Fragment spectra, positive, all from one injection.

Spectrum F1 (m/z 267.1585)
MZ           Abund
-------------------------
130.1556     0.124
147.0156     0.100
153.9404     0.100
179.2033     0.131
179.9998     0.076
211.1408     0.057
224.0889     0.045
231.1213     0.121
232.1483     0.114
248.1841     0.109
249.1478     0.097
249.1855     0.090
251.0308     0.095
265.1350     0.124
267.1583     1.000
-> Ion formula probably C15H23O4+. This scan alone may not settle the call. tR 9.3 min.

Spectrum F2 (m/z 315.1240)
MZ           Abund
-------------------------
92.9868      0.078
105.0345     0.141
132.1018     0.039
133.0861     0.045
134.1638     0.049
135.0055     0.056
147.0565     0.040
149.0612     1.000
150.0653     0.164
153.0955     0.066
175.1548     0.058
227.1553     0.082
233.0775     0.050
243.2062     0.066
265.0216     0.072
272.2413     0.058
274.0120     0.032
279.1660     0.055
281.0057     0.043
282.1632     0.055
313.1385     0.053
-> Ion formula probably C18H19O5+. This scan alone may not settle the call. tR 9.4 min.

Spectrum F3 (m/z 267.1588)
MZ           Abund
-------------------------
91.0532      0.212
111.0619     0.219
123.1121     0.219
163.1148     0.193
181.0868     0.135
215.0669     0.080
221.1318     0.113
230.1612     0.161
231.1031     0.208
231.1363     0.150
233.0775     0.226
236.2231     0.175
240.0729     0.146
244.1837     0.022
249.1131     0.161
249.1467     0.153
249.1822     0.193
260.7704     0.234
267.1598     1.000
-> Ion formula probably C15H23O4+. This scan alone may not settle the call. tR 9.4 min.

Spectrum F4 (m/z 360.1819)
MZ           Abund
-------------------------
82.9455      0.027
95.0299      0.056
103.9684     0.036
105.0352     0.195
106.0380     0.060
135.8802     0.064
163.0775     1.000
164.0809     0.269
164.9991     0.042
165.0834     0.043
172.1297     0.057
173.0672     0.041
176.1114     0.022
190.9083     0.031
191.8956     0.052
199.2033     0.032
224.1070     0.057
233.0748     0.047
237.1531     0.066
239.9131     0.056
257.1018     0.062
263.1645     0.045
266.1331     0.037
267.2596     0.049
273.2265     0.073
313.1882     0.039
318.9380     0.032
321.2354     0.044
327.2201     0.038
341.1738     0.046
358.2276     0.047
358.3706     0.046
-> Ion formula probably C20H26NO5+. Much of the strong signal is not assigned to this ion. tR 9.6 min.

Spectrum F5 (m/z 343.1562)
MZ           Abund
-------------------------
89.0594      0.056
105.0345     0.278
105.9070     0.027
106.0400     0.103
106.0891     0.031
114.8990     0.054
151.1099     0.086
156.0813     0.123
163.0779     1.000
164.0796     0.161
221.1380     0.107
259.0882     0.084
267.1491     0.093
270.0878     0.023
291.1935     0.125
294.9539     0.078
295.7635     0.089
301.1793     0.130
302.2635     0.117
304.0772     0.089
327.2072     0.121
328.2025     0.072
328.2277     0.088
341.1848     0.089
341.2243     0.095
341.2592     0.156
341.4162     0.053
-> Ion formula probably C20H23O5+. Much of the strong signal is not assigned to this ion. tR 9.6 min.

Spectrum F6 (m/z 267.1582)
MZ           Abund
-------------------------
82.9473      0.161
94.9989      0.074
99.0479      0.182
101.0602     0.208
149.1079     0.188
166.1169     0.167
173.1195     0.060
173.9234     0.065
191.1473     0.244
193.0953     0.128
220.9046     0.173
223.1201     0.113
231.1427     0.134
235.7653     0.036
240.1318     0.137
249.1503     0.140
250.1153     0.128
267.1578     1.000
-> Ion formula probably C15H23O4+. This scan alone may not settle the call. Much of the strong signal is not assigned to this ion. tR 9.6 min.

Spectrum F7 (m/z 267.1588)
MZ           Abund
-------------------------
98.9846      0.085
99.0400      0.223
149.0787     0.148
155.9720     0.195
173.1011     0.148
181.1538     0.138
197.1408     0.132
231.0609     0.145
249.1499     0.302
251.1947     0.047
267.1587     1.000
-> Ion formula probably C15H23O4+. This scan alone may not settle the call. tR 9.6 min.

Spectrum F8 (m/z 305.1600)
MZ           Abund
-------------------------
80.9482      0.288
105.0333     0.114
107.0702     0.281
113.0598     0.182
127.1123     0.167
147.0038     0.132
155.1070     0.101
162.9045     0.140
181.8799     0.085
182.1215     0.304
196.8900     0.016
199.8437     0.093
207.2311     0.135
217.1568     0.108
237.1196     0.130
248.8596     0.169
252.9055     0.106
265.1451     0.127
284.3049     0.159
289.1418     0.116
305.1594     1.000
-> Low-mass fragments fit 155.1070 C9H15O2+, 113.0598 C6H9O2+, 107.0702 C4H11O3+. tR 9.8 min.

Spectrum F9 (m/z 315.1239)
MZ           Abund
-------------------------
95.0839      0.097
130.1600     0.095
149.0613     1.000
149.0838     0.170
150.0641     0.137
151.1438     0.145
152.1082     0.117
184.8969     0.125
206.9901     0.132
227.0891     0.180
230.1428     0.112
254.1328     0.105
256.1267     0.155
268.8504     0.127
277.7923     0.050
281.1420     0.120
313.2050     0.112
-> Ion formula probably C18H19O5+. This scan alone may not settle the call. Much of the strong signal is not assigned to this ion. tR 10.0 min.

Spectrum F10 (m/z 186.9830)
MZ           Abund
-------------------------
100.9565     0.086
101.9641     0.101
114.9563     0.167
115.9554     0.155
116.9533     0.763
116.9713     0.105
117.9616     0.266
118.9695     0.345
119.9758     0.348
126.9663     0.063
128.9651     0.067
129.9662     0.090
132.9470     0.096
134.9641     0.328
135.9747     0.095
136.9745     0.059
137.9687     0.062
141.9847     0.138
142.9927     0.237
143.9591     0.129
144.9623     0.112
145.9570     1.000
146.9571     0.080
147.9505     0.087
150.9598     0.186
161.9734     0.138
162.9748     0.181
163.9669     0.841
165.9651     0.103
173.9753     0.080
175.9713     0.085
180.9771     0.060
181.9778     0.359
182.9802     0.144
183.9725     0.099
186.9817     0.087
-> Reads as inorganic or metal-containing ion. Estimated probability 0.80. tR 10.0 min.

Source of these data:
Organism: Homo sapiens
Mass spectrometer: maXis
Preparation in this study: Swab samples analyzed by LC-MS on a C18 column in positive mode, maXis instrument.
Sample: method: C18 column, positive mode, maXis; material: surfboard swab
Dataset: Surferbiome London
Repository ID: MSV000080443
